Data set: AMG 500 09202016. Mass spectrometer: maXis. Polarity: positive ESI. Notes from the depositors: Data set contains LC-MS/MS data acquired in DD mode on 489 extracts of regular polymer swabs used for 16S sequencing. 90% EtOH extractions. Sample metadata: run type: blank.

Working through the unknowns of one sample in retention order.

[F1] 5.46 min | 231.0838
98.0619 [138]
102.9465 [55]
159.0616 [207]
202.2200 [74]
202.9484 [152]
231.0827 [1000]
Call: Best ion formula, uncertain: C8H16NaO6+.

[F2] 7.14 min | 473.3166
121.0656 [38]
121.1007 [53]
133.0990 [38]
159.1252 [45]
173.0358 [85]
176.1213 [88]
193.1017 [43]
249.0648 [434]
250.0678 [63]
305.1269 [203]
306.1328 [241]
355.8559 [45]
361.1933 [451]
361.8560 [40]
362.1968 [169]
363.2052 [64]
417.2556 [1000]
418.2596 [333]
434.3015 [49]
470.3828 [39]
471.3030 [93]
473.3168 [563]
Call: Precursor loses C4H8 to 417.2556. Formula candidates: C31H41N2O2+ (score 0.18, explains 59%). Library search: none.

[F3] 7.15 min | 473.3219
119.0863 [106] (C9H11+)
135.0798 [110]
141.0675 [113] (C4H14O3P+)
146.8970 [124]
151.0737 [142]
173.0395 [316]
191.1105 [138]
230.1042 [170]
246.1558 [113]
246.8498 [170]
249.0709 [514]
305.1294 [815] (C17H22O3P+)
329.3195 [135] (C24H41+)
337.2778 [128]
361.1900 [943] (C21H30O3P+)
362.1977 [277] (C21H31O3P+•)
363.1632 [113]
417.2547 [1000] (C25H38O3P+ (loss of C4H8))
418.2650 [521] (C25H39O3P+•)
442.2771 [110]
469.8307 [117]
473.3198 [422] (C29H46O3P+ precursor)
Call: Likely formula C29H45O3P ([M+H]+, ion C29H46O3P+). Class: Benzene and substituted derivatives. Confidence 0.85.
Possible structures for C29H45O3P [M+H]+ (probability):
  CC(C)(C)c1ccc(OP(C)(=O)Oc2ccc(C(C)(C)C)cc2C(C)(C)C)c(C(C)(C)C)c1: 25%
  bis(2,4-ditert-butylphenyl) methyl phosphite, COP(Oc1ccc(C(C)(C)C)cc1C(C)(C)C)Oc1ccc(C(C)(C)C)cc1C(C)(C)C: 14%
  Cc1cc(C(C)(C)C)c(OP(O)Oc2ccc(C(C)(C)C)cc2C(C)(C)C)c(C(C)(C)C)c1: 11%
  none of these: 50%

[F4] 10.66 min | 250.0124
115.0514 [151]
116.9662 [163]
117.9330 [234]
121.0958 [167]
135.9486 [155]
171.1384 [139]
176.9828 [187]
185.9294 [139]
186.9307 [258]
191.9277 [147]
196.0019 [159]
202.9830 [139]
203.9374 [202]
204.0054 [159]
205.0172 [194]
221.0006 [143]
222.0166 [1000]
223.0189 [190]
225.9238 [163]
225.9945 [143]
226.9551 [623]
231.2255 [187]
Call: Precursor loses CO to 222.0166. Formula: undetermined. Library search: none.

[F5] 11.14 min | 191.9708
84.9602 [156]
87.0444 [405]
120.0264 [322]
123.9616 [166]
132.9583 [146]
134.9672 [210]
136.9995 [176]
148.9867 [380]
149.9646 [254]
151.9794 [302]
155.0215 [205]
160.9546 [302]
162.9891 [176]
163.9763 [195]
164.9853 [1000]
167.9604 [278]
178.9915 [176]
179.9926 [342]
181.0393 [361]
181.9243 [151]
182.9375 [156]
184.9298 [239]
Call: Precursor loses CO to 163.9763. Formula: undetermined. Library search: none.

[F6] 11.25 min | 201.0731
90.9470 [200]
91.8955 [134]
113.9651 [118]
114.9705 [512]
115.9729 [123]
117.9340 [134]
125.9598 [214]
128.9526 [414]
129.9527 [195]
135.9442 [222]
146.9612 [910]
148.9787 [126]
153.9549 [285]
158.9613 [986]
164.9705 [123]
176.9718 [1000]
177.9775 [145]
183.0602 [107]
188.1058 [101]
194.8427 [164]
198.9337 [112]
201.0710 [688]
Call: Reads as inorganic or metal-containing ion. This scan alone may not settle the call. Confidence 0.78.

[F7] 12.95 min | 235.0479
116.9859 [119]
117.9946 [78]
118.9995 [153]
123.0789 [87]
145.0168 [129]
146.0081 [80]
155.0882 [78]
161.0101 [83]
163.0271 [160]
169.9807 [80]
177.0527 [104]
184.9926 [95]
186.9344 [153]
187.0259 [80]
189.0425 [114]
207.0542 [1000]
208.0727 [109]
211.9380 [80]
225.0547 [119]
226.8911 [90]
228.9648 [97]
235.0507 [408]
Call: Precursor loses CH2O2 to 189.0425. Formula candidates: C8H12ClN2O4+ (score 0.17, explains 48%). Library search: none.
